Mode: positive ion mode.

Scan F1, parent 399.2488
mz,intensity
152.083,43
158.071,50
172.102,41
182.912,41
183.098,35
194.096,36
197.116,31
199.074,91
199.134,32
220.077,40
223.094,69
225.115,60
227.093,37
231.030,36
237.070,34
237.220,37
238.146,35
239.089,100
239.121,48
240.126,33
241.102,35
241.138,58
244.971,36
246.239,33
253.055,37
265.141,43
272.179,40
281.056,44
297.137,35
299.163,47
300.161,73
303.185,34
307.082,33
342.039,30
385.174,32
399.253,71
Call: Tentative composition C18H40O7P+. The call may need more than this one scan. Some main peaks are unassigned, so the spectrum may be mixed. Observed at 116 s.

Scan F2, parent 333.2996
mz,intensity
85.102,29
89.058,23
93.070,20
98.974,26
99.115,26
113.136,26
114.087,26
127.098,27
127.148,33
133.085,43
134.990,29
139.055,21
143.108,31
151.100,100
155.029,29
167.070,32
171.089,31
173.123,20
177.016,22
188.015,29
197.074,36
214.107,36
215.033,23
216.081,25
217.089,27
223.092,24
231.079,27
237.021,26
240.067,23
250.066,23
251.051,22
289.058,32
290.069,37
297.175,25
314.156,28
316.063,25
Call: Tentative composition C19H41O4+. The call may need more than this one scan. Some main peaks are unassigned, so the spectrum may be mixed. Observed at 106 s.

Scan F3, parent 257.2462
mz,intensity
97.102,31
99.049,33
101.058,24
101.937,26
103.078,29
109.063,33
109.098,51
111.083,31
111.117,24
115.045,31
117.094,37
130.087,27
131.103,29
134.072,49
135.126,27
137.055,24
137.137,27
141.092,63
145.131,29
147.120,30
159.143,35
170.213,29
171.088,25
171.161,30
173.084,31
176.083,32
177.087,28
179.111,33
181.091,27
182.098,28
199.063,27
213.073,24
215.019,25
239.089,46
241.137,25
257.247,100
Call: Tentative composition C16H33O2+. This scan alone may not settle the call. Some main peaks are unassigned, so the spectrum may be mixed. Observed at 124 s.

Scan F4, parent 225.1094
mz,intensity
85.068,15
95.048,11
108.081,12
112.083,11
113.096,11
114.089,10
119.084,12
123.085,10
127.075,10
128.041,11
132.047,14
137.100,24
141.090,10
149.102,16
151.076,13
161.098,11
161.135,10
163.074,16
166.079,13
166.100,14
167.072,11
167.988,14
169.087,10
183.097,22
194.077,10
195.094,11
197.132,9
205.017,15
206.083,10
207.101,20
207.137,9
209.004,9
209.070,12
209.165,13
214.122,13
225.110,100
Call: Tentative composition C10H18NaO4+. This scan alone may not settle the call. Observed at 120 s.

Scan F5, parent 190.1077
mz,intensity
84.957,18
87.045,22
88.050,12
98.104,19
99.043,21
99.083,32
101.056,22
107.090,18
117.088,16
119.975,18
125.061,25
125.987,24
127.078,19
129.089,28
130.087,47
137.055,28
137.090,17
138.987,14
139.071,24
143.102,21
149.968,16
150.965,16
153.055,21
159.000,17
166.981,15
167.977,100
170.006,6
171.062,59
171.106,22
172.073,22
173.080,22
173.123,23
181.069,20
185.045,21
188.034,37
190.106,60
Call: Tentative composition C8H16NO4+. Some main peaks are unassigned, so the spectrum may be mixed. Observed at 107 s.

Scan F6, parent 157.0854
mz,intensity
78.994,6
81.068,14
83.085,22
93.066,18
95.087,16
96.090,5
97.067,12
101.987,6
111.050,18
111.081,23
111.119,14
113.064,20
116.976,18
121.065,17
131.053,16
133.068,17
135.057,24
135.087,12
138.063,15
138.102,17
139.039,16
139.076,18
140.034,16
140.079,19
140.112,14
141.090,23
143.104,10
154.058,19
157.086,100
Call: Tentative composition C8H13O3+. Some main peaks are unassigned, so the spectrum may be mixed. Observed at 108 s.

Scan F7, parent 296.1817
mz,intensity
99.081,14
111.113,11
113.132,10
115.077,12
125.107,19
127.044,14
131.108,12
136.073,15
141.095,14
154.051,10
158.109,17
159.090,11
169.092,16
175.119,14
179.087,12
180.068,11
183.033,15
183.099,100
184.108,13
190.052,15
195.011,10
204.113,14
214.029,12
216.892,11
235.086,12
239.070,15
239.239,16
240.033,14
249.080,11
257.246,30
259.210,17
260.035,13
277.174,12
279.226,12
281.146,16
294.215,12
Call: Low-mass fragments fit 131.108 C7H15O2+, 113.132 C8H17+, 99.081 C6H11O+. Observed at 123 s.

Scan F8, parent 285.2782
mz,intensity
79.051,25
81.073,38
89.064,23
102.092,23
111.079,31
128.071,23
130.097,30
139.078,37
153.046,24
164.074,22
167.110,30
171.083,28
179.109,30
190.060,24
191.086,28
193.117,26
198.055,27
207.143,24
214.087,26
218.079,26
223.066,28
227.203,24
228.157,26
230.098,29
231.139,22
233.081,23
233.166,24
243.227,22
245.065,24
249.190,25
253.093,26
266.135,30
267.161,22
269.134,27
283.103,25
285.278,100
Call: Tentative composition C18H37O2+. This scan alone may not settle the call. Some main peaks are unassigned, so the spectrum may be mixed. Observed at 114 s.

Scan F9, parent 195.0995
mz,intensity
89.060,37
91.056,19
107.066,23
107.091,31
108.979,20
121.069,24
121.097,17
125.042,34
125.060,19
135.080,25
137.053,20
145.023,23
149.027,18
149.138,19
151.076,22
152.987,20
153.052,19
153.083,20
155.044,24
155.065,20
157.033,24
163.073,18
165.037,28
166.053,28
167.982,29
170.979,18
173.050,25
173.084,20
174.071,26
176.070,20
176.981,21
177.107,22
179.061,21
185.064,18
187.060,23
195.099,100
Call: Tentative composition C9H16NaO3+. This scan alone may not settle the call. Some main peaks are unassigned, so the spectrum may be mixed. Observed at 109 s.

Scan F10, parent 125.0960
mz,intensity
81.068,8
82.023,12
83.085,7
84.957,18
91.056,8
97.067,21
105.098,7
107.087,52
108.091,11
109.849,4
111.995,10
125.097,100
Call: The ion is C8H13O+. This scan alone may not settle the call. Observed at 121 s.

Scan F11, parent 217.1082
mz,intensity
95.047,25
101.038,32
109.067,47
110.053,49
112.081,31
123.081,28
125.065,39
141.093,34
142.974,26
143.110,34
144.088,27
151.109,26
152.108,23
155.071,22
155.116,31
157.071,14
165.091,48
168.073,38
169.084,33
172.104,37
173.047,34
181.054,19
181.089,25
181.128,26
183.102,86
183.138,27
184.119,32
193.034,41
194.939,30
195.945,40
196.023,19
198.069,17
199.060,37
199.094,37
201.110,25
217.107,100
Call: Low-mass fragments fit 152.108 C9H14NO+. Observed at 106 s.

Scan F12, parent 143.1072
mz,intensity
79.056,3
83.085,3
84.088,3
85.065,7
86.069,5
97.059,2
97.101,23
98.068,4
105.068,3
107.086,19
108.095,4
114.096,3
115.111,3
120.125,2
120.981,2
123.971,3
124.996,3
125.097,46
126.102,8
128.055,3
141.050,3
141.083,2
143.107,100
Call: Likely formula C8H14O2 ([M+H]+, ion C8H15O2+). This scan alone may not settle the call. Observed at 119 s.
Candidates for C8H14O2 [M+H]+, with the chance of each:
- gamma-Octanolactone, CCCCC1CCC(=O)O1: 0.09
- 3,6-Octanedione, CCC(=O)CCC(=O)CC: 0.04
- 6-methylheptane-2,5-dione, CC(=O)CCC(=O)C(C)C: 0.03
- 3-methylheptane-2,6-dione, CC(=O)CCC(C)C(C)=O: 0.03
- 2,5-Octanedione, CCCC(=O)CCC(C)=O: 0.03
- not listed: 0.78
Peak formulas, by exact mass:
- 143.107: C8H15O2+ (precursor)
- 125.097: C8H13O+ (H2O lost)
- 115.111: C7H15O+ (CO lost)
- 107.086: C8H11+ (2 H2O lost)
- 97.101: C7H13+ (CH2O2 lost)
- 85.065: C5H9O+ (C3H6O lost)
- 83.085: C6H11+ (C2H4O2 lost)

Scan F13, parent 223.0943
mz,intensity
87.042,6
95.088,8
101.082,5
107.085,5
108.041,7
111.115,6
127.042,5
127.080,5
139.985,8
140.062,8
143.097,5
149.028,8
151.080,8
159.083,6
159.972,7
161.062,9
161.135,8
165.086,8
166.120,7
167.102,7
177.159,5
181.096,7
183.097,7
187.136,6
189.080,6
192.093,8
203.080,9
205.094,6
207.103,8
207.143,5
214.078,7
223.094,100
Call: Tentative composition C10H16NaO4+. This scan alone may not settle the call. Observed at 125 s.

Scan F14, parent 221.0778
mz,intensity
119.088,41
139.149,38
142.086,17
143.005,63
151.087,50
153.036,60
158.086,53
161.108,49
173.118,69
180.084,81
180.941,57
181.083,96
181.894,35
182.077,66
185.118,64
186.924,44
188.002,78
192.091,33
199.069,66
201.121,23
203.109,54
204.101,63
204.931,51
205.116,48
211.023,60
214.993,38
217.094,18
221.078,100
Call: Tentative composition C10H14NaO4+. This ion alone may not settle the call. Some main peaks are unassigned, so the spectrum may be mixed. Observed at 116 s.

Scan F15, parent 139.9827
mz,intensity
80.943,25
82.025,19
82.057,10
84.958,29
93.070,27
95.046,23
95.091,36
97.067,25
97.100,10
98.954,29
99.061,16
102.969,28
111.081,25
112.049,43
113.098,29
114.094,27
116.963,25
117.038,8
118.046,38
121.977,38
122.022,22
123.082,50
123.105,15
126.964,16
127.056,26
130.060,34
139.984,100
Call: No confident match or formula. Observed at 124 s.

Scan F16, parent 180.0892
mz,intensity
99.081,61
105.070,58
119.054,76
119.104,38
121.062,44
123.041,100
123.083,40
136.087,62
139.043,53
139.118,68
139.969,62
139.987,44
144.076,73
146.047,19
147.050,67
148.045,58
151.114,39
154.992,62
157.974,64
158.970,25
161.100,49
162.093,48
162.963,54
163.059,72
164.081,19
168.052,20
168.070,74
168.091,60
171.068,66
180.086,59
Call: Low-mass fragments fit 136.087 C7H10N3+, 105.070 C8H9+, 99.081 C6H11O+. Observed at 113 s.

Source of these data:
Listed for the study as a whole: Homo sapiens, environmental samples
MS platform: maXis
Preparation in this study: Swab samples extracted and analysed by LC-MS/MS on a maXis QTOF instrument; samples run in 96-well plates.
Sample: material: house wall surface
Dataset: Amazon skin and environmental samples
MassIVE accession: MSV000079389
